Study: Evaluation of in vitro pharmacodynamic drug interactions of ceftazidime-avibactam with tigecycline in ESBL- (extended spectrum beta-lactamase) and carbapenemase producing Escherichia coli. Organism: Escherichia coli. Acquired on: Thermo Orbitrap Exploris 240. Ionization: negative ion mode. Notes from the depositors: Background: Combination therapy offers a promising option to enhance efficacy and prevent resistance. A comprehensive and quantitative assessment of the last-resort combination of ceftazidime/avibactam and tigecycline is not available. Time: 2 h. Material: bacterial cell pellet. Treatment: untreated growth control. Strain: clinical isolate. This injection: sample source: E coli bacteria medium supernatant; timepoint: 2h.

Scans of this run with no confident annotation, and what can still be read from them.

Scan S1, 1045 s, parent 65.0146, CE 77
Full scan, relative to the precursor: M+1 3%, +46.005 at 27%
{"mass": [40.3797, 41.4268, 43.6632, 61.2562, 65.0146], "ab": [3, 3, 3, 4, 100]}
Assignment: Best ion formula, uncertain: C3HN2-. A better scan would help confirm this.

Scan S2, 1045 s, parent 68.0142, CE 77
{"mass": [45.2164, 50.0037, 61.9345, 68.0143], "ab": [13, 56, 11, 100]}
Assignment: C3H2NO-; most likely C3H3NO as [M-H]-. No structure assigned. A better scan would help confirm this.
Fragment ions: 50.0037 C3N-; 68.0143 C3H2NO- precursor

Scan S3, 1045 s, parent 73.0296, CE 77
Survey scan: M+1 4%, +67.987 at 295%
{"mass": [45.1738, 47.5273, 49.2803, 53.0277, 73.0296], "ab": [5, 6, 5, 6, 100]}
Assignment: Best ion formula, uncertain: C3H5O2-. A better scan would help confirm this.

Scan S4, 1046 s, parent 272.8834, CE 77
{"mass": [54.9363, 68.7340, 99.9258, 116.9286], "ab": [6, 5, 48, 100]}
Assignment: Reads as inorganic or metal-containing ion. A better scan would help confirm this.

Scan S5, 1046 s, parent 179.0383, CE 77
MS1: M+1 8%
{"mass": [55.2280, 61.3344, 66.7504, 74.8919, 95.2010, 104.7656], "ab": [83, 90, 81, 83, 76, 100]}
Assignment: Best ion formula, uncertain: C6H11O4S-. A better scan would help confirm this. Some main peaks are unassigned, so the spectrum may be mixed.

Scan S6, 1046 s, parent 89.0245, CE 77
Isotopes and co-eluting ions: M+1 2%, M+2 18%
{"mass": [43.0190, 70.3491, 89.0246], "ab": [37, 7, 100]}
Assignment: The ion is C3H5O3-. A better scan would help confirm this.
Fragment ions: 43.0190 C2H3O-; 89.0246 C3H5O3- precursor

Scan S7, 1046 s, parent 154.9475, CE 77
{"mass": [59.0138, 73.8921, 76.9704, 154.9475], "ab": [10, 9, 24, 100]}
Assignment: The ion is C2H3O4S2-. A better scan would help confirm this. The spectrum may be mixed.
Fragment ions: 59.0138 C2H3O2-; 76.9704 CHO2S-; 154.9475 C2H3O4S2- precursor

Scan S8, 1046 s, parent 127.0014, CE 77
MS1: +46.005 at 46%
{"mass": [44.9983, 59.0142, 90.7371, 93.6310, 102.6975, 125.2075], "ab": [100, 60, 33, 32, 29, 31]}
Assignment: Probably not a sample metabolite as such: salt cluster ion, C3H4O4Na-.

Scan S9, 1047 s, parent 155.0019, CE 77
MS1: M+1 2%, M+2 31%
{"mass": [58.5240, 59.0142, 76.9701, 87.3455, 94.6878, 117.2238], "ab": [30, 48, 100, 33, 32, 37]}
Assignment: Best ion formula, uncertain: C3H7O5S-.
Structure candidates, most likely first: 6% LLQ, O=S(=O)(O)CC(O)CO as [M-H]-; 4% methyl hydroxymethanesulfinate, COS(=O)CO as [M+HCOO]-; 4% 1,2,3-trihydroxypropane-1-sulfinic acid, O=S(O)C(O)C(O)CO as [M-H]-; 86% something else
Fragment ions: 59.0142 C2H3O2-; 76.9701 CHO2S-

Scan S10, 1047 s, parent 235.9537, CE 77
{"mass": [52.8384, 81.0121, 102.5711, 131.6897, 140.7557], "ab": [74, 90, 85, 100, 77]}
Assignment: Reads as inorganic or metal-containing ion. A better scan would help confirm this.

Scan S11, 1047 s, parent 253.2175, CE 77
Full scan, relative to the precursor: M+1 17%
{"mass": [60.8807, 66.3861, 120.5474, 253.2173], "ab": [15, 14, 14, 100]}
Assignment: The ion is C16H29O2-. A better scan would help confirm this.

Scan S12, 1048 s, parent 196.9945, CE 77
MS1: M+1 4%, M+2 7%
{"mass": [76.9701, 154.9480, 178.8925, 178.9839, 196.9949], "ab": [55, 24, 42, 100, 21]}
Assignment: Reads as inorganic or metal-containing ion.

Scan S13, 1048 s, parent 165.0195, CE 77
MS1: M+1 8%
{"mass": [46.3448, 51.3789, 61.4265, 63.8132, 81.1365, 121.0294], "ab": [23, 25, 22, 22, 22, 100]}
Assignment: The ion is C8H5O4-. A better scan would help confirm this. Some main peaks are unassigned, so the spectrum may be mixed.

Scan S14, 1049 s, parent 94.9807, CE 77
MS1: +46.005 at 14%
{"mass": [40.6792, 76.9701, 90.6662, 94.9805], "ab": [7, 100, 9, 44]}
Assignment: CH3O3S-; most likely CH4O3S as [M-H]-. No structure assigned. A better scan would help confirm this.
Structure candidates for CH4O3S [M-H]-, most likely first: 29% Methanesulfonic acid, CS(=O)(=O)O; 5% C=S(=O)(O)O; 3% hydroxymethanesulfinic acid, O=S(O)CO; 63% something else
Fragment ions: 76.9701 CHO2S-; 94.9805 CH3O3S- precursor

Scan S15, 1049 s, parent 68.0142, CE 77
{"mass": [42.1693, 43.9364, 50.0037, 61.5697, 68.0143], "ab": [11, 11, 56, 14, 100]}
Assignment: C3H2NO-; most likely C3H3NO as [M-H]-. No structure assigned.
Structure candidates for C3H3NO [M-H]-, most likely first: 5% Propiolamide, C#CC(N)=O; 4% 2-aminocycloprop-2-en-1-one, Nc1cc1=O; 3% 3-oxopropanenitrile, N#CCC=O; 88% something else
Fragment ions: 50.0037 C3N-; 68.0143 C3H2NO- precursor

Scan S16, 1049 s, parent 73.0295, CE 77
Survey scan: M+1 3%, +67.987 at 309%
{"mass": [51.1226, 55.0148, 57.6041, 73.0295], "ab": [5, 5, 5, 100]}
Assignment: Best ion formula, uncertain: C3H5O2-. A better scan would help confirm this.

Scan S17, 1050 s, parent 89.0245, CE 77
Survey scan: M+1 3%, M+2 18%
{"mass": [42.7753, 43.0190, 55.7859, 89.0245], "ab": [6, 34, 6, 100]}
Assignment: The ion is C3H5O3-. A better scan would help confirm this.
Fragment ions: 43.0190 C2H3O-; 89.0245 C3H5O3- precursor

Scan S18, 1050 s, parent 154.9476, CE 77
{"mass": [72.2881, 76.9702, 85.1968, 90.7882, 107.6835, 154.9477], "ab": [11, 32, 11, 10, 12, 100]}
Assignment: The ion is C2H3O4S2-. A better scan would help confirm this. The spectrum may be mixed.

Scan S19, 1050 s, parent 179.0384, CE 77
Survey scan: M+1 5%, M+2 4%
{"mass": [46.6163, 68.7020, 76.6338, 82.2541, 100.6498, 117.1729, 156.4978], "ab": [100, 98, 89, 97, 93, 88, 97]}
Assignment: Best ion formula, uncertain: C6H11O4S-. A better scan would help confirm this. Some main peaks are unassigned, so the spectrum may be mixed.

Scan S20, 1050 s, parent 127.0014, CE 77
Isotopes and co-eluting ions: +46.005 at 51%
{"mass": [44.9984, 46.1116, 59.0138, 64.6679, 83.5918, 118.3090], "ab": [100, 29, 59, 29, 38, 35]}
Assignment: Probably not a sample metabolite as such: salt cluster ion, C3H4O4Na-.

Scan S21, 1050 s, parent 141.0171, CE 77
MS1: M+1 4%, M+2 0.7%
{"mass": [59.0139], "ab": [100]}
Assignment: Best ion formula, uncertain: C4H6NaO4-. This ion alone may not settle the call.
Fragment ions: 59.0139 C2H3O2-

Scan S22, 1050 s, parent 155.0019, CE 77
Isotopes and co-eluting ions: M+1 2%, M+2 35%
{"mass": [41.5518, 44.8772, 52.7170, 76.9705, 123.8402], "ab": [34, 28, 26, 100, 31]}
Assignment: Best ion formula, uncertain: C3H7O5S-. A better scan would help confirm this.
